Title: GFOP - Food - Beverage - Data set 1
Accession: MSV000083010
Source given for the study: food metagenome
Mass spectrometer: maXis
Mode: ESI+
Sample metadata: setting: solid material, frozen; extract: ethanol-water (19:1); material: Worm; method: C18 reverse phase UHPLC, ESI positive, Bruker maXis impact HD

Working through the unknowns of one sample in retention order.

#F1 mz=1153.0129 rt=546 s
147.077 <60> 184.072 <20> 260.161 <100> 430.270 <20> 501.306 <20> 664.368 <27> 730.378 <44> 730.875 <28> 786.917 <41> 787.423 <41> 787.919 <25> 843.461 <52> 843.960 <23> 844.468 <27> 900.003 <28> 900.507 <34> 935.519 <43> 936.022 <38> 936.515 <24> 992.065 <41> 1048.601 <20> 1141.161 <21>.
By mass alone: 147.077 C5H11N2O3+.

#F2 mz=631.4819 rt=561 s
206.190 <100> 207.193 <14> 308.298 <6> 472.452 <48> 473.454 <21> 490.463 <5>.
Likely the lipid PE-Cer 32:2;O2 (C34H67N2O6P, [M+H]+).
Peaks: 490.463: C32H60NO2+ (loss of C2H8NO4P); 472.452: C32H58NO+ (loss of C2H10NO5P); 206.190: C14H24N+

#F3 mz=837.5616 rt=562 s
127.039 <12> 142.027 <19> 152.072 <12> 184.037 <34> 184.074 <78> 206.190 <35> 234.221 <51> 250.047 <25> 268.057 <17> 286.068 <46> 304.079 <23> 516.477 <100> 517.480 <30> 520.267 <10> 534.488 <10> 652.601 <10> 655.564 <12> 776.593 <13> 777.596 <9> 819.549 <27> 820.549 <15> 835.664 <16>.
Neutral losses: H2O to 819.549. By mass alone: 127.039 C6H7O3+.

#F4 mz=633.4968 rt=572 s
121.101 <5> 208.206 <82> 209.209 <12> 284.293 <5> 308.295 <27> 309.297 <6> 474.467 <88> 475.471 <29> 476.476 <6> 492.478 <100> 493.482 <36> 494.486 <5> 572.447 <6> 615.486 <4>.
Likely the lipid PE-Cer 32:1;O2 (C34H69N2O6P, [M+H]+).
Peaks: 615.486: C34H68N2O5P+ (loss of H2O); 572.447: C32H63NO5P+ (loss of C2H7NO); 492.478: C32H62NO2+ (loss of C2H8NO4P); 474.467: C32H60NO+ (loss of C2H10NO5P); 308.295: C20H38NO+; 208.206: C14H26N+; 121.101: C9H13+

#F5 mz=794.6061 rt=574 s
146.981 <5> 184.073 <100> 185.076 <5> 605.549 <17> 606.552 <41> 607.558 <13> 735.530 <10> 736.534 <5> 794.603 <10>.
Tentatively the lipid PC O-38:5 (C46H84NO7P, [M+H]+). This ion alone may not settle the call.
Peaks: 794.603: C46H85NO7P+ precursor; 735.530: C43H76O7P+ (loss of C3H9N); 605.549: C39H73O4+ (loss of C7H12NO3P); 184.073: C5H15NO4P+

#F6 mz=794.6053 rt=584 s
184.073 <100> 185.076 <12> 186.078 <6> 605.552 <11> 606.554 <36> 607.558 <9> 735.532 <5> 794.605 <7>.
Tentative composition C46H85NO7P+. This ion alone may not settle the call.
Peaks: 794.605: C46H85NO7P+ precursor; 735.532: C43H76O7P+ (loss of C3H9N); 605.552: C39H73O4+ (loss of C7H12NO3P); 184.073: C5H15NO4P+

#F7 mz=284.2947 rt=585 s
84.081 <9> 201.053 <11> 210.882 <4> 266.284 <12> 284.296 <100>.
C18H38NO+; most likely C18H37NO as [M+H]+. No structure assigned.
Peaks: 284.296: C18H38NO+ precursor; 266.284: C18H36N+ (loss of H2O); 84.081: C5H10N+

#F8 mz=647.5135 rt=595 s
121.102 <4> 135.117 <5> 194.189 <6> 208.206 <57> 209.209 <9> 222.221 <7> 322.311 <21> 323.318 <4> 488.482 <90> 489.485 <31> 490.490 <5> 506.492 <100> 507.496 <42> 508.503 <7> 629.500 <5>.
Tentatively the lipid PE-Cer 33:1;O2 (C35H71N2O6P, [M+H]+).
Peaks: 506.492: C33H64NO2+ (loss of C2H8NO4P); 488.482: C33H62NO+ (loss of C2H10NO5P); 322.311: C21H40NO+; 208.206: C14H26N+; 135.117: C10H15+; 121.102: C9H13+
